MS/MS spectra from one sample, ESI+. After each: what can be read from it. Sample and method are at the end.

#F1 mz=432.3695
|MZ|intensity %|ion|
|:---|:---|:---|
|57.0336|18|C3H5O+|
|57.0701|89|C4H9+|
|58.0655|100|C3H8N+|
|59.0727|46||
|60.0804|37|C3H10N+|
|61.0840|5||
|71.0492|5|C4H7O+|
|71.0854|49|C5H11+|
|72.0895|5||
|75.0437|15|C3H7O2+|
|83.0849|4||
|85.0293|14|C4H5O2+|
|85.1007|22|C6H13+|
|87.0438|6|C4H7O2+|
|89.0596|4||
|131.0686|4||
|144.1020|5|C7H14NO2+|
|162.1131|5|C7H16NO3+|
|178.0857|6||
|236.1489|6|C10H22NO5+|
|432.3678|15|C24H50NO5+ precursor|
Result: Ion formula probably C24H50NO5+. Retention 2.3 min.

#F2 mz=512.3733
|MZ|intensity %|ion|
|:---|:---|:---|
|60.0815|4||
|86.0962|7|C5H12N+|
|104.1068|100|C5H14NO+|
|105.1104|8||
|184.0725|8||
|313.2729|5|C19H37O3+|
|512.3712|52|C25H55NO7P+ precursor|
Result: Ion C25H55NO7P+, likely [M+H]+ of C25H54NO7P; structure open. Class: Glycerophospholipids. Retention 2.4 min.
Chance of each structure for C25H54NO7P [M+H]+: 1-O-(2-methoxyhexadecyl)-glycerol-3-phosphocholine, CCCCCCCCCCCCCCC(COCC(O)COP(=O)([O-])OCC[N+](C)(C)C)OC, p=43%; other, p=57%

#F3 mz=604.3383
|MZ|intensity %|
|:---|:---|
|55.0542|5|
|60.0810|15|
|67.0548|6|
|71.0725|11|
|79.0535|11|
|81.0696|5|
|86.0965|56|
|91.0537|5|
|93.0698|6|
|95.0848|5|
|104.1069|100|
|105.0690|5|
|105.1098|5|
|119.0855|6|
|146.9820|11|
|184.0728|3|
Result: By mass alone: 119.0855 C9H11+, 104.1069 C5H14NO+, 93.0698 C7H9+, 91.0537 C7H7+, 86.0965 C5H12N+, 79.0535 C6H7+, 67.0548 C5H7+, 60.0810 C3H10N+, 55.0542 C4H7+. Often a marker: 104.1069 (choline); isomers are possible. Retention 2.4 min.

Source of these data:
Organism or sample type: Tunicata
Acquired on: 6545 Q-TOF LC/MS
Study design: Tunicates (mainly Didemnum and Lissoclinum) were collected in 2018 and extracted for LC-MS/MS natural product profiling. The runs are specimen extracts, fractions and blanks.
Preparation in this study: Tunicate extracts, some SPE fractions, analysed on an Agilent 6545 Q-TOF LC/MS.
Material: tunicate
Method: Agilent 6545 Q-TOF LC/MS
Data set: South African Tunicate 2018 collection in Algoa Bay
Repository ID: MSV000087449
